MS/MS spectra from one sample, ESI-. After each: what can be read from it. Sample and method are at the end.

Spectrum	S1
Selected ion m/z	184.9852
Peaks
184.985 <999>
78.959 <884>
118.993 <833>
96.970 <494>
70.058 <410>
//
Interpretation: Ion formula probably C3H6O7P-. Eluted at 6.9 min. Energy setting: 50.
Peak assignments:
  78.959 = O3P-
  96.970 = H2O4P- (C3H4O3 lost)
  184.985 = C3H6O7P- (precursor)

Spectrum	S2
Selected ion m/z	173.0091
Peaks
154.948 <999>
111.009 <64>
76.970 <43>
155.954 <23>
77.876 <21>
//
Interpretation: Ion formula probably C6H5O6-. Another ion of the same compound would help confirm this. Some main peaks are unassigned, so the spectrum may be mixed. The spectrum may be mixed. Eluted at 6.9 min. Energy setting: 40.

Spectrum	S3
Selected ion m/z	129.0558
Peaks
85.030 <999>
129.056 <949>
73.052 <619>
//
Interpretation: Ion C6H9O3-, likely [M-H]- of C6H10O3; structure open. This scan alone may not settle the call. The spectrum may be mixed. Eluted at 6.9 min. Energy setting: 30.
Ranked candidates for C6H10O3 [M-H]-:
  2-Oxohexanoic acid, CCCCC(=O)C(=O)O (0.26)
  4-methyl-2-oxopentanoic acid, CC(C)CC(=O)C(=O)O (0.03)
  4-hydroxy-2-methylidenepentanoic acid, C=C(CC(C)O)C(=O)O (0.03)
  something else (0.68)
Peak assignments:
  85.030 = C4H5O2- (C2H4O lost)
  129.056 = C6H9O3- (precursor)

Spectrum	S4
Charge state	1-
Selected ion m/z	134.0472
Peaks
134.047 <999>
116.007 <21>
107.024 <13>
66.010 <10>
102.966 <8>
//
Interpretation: The ion is C5H4N5-. Eluted at 7.1 min. Energy setting: 10.

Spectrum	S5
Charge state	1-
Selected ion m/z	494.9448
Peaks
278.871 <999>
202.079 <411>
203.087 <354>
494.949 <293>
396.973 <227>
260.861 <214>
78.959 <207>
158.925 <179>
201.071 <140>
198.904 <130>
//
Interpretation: Reads as inorganic or metal-containing ion. Eluted at 7.0 min. Energy setting: 40.

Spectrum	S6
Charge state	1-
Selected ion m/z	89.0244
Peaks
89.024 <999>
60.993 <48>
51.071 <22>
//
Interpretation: Ion C3H5O3-, likely [M-H]- of C3H6O3; structure open. This scan alone may not settle the call. Eluted at 6.9 min. Energy setting: 30.
Ranked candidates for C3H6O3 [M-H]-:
  3-hydroxypropionic acid, O=C(O)CCO (0.44)
  Dihydroxyacetone, O=C(CO)CO (0.12)
  oxetane-2,2-diol, OC1(O)CCO1 (0.03)
  something else (0.41)
Peak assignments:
  60.993 = CHO3- (C2H4 lost)
  89.024 = C3H5O3- (precursor)

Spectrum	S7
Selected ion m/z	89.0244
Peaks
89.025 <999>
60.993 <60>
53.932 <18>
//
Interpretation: Ion C3H5O3-, likely [M-H]- of C3H6O3; structure open. This scan alone may not settle the call. Eluted at 7.0 min. Energy setting: 30.
Ranked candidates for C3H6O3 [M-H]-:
  3-hydroxypropionic acid, O=C(O)CCO (0.44)
  Dihydroxyacetone, O=C(CO)CO (0.12)
  oxetane-2,2-diol, OC1(O)CCO1 (0.03)
  something else (0.41)
Peak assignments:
  60.993 = CHO3- (C2H4 lost)
  89.025 = C3H5O3- (precursor)

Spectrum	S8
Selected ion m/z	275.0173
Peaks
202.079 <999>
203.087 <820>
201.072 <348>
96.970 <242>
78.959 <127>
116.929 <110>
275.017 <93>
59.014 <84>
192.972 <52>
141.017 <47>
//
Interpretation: The ion is C6H12O10P-. Some main peaks are unassigned, so the spectrum may be mixed. Eluted at 7.0 min. Energy setting: 30.

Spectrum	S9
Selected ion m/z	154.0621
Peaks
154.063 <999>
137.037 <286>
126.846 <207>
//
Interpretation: The ion is C6H8N3O2-. This scan alone may not settle the call. Eluted at 7.0 min. Energy setting: 30.

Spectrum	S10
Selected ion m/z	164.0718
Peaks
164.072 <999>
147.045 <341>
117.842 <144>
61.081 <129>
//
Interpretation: Ion C9H10NO2-, likely [M-H]- of C9H11NO2; structure open. Eluted at 6.9 min. Energy setting: 10.
Peak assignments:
  147.045 = C9H7O2- (NH3 lost)
  164.072 = C9H10NO2- (precursor)

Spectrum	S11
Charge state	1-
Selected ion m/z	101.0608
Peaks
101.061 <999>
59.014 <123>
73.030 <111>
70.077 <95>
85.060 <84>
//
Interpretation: Ion C5H9O2-, likely [M-H]- of C5H10O2; structure open. Eluted at 7.0 min. Energy setting: 50.
Ranked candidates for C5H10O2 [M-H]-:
  2-methylcyclobutane-1,1-diol, CC1CCC1(O)O (0.28)
  Ethyl propionate, CCOC(=O)CC (0.04)
  something else (0.68)
Peak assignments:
  59.014 = C2H3O2- (C3H6 lost)
  73.030 = C3H5O2- (C2H4 lost)
  101.061 = C5H9O2- (precursor)

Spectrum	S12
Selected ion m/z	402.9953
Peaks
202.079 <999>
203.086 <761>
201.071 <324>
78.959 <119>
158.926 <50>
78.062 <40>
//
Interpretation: The ion is C9H13N2O12P2-. This scan alone may not settle the call. Some main peaks are unassigned, so the spectrum may be mixed. Eluted at 7.0 min. Energy setting: 50.

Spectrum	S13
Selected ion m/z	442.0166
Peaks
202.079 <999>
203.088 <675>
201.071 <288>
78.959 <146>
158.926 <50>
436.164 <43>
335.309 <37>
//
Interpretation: Reads as copper adduct ion (CuC14H19O12-). Eluted at 7.0 min. Energy setting: 50.

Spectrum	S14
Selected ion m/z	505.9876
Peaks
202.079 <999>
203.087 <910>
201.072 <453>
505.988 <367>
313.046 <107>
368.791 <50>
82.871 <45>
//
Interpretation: Reads as copper adduct ion (CuC13H18N3O12Cl-). The spectrum may be mixed. Eluted at 6.9 min. Energy setting: 10.

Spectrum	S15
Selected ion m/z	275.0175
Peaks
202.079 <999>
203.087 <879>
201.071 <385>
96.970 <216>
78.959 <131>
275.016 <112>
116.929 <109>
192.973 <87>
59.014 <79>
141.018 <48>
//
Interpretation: The ion is C6H12O10P-. Some main peaks are unassigned, so the spectrum may be mixed. Eluted at 6.9 min. Energy setting: 30.

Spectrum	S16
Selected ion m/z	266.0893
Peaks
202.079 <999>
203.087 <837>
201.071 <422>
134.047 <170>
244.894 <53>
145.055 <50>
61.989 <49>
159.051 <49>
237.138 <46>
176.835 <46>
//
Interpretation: Ion formula probably C10H12N5O4-. Some main peaks are unassigned, so the spectrum may be mixed. Eluted at 7.0 min. Energy setting: 50.

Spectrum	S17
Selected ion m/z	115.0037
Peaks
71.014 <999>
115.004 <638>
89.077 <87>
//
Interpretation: The ion is C4H3O4-. This scan alone may not settle the call. Eluted at 7.0 min. Energy setting: 10.
Peak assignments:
  71.014 = C3H3O2- (CO2 lost)
  115.004 = C4H3O4- (precursor)

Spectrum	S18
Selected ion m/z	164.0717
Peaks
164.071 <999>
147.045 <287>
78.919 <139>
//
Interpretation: Ion C9H10NO2-, likely [M-H]- of C9H11NO2; structure open. This scan alone may not settle the call. The spectrum may be mixed. Eluted at 7.0 min. Energy setting: 10.
Peak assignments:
  147.045 = C9H7O2- (NH3 lost)
  164.071 = C9H10NO2- (precursor)

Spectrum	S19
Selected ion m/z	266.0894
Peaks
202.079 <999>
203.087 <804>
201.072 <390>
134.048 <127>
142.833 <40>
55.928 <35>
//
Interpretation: Ion formula probably C10H12N5O4-. Some main peaks are unassigned, so the spectrum may be mixed. Eluted at 6.9 min. Energy setting: 50.

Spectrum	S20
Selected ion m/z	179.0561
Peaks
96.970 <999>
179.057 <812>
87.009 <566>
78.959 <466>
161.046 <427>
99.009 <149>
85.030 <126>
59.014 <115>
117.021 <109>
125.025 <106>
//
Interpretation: The ion is C6H11O6-. Eluted at 6.9 min. Energy setting: 30.

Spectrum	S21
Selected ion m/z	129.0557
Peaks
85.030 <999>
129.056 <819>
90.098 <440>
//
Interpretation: Ion C6H9O3-, likely [M-H]- of C6H10O3; structure open. This scan alone may not settle the call. The spectrum may be mixed. Eluted at 7.0 min. Energy setting: 30.
Ranked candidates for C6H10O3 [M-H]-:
  2-Oxohexanoic acid, CCCCC(=O)C(=O)O (0.29)
  4-hydroxy-2-methylidenepentanoic acid, C=C(CC(C)O)C(=O)O (0.04)
  something else (0.67)
Peak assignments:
  85.030 = C4H5O2- (C2H4O lost)
  129.056 = C6H9O3- (precursor)

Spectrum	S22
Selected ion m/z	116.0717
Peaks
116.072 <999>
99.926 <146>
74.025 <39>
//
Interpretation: Ion formula probably C5H10NO2-. Eluted at 7.0 min. Energy setting: 30.

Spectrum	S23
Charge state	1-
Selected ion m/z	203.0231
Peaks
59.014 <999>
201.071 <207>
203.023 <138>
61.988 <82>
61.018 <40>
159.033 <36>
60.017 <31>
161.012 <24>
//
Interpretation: By mass alone: 59.014 C2H3O2-. Candidate ion formulas, none certain: C6H8N2O4P-, score 0.11. Eluted at 7.1 min. Energy setting: 40.

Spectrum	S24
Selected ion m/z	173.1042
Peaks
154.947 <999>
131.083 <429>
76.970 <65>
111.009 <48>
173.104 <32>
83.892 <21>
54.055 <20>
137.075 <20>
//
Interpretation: The ion is C6H13N4O2-. This scan alone may not settle the call. Some main peaks are unassigned, so the spectrum may be mixed. The spectrum may be mixed. Eluted at 7.0 min. Energy setting: 40.

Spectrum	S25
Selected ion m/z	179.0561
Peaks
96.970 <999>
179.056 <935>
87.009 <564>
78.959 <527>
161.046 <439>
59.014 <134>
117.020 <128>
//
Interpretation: The ion is C6H11O6-. Eluted at 7.0 min. Energy setting: 30.

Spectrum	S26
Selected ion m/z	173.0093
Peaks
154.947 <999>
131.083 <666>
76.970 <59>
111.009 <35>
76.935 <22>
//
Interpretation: Ion formula probably C6H5O6-. Some main peaks are unassigned, so the spectrum may be mixed. The spectrum may be mixed. Eluted at 7.0 min. Energy setting: 40.

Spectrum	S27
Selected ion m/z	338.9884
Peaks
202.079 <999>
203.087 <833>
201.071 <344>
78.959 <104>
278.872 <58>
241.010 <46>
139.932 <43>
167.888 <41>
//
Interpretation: Ion formula probably C6H13O12P2-. Some main peaks are unassigned, so the spectrum may be mixed. Eluted at 6.9 min. Energy setting: 50.

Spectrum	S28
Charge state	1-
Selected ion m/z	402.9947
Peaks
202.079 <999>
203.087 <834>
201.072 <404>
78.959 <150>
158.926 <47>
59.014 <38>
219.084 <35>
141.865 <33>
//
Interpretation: The ion is C9H13N2O12P2-. This scan alone may not settle the call. Some main peaks are unassigned, so the spectrum may be mixed. Eluted at 6.9 min. Energy setting: 50.

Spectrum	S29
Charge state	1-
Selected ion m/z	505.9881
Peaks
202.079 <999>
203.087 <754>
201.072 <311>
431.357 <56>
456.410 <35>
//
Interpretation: Reads as copper adduct ion (CuC13H18N3O12Cl-). Eluted at 7.0 min. Energy setting: 10.

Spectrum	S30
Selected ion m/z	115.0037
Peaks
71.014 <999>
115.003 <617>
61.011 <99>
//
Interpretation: The ion is C4H3O4-. This scan alone may not settle the call. Eluted at 7.0 min. Energy setting: 10.
Peak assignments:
  71.014 = C3H3O2- (CO2 lost)
  115.003 = C4H3O4- (precursor)

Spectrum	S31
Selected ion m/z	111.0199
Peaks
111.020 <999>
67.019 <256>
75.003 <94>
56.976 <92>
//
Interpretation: Ion C4H3N2O2-, likely [M-H]- of C4H4N2O2; structure open. The spectrum may be mixed. Eluted at 7.0 min. Energy setting: 30.

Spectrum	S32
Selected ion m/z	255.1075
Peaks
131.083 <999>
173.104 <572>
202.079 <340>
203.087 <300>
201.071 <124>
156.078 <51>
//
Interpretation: By mass alone: 173.104 C6H13N4O2-, 156.078 C6H10N3O2-, 131.083 C5H11N2O2-. Eluted at 7.0 min. Energy setting: 40.

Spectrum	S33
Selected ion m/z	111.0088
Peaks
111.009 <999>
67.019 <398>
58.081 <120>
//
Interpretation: Ion C5H3O3-, likely [M-H]- of C5H4O3; structure open. This scan alone may not settle the call. Eluted at 7.0 min. Energy setting: 30.
Ranked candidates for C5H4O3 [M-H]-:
  3-Furoic acid, O=C(O)c1ccoc1 (0.13)
  2-Furoic acid, O=C(O)c1ccco1 (0.07)
  5-oxo-2H-furan-3-carbaldehyde, O=CC1=CC(=O)OC1 (0.05)
  Itaconic anhydride, C=C1CC(=O)OC1=O (0.04)
  something else (0.71)
Peak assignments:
  67.019 = C4H3O- (CO2 lost)
  111.009 = C5H3O3- (precursor)

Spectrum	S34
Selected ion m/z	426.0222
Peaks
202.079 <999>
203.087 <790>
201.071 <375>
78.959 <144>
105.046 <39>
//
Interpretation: Candidate ion formulas, none certain: C17H18BrClN3O3-, score 0.20. Eluted at 6.9 min. Energy setting: 50.

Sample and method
Acquired on: Thermo Orbitrap Exploris 120
Preparation in this study: Cells extracted with cold 80% methanol, sonicated, dried and reconstituted. HILIC (Z-HILIC) LC with Orbitrap Exploris 120, negative ESI, full scan m/z 70-1050 at 120000 resolution, data-dependent MS2.
Run type: pooled QC
Sample: material: Tumor cells; chromatography: HILIC; Atlantis Premier BEH Z-HILIC Column (2.1 × 100 mm, 1.7 μm)
Title: Metabolic Flux Analysis of Glycolysis and the Pentose Phosphate Pathway Using U-¹³C-Glucose Stable Isotope Tracing in Wild-type and sgTIGAR HT-29 Cl.16E Cells
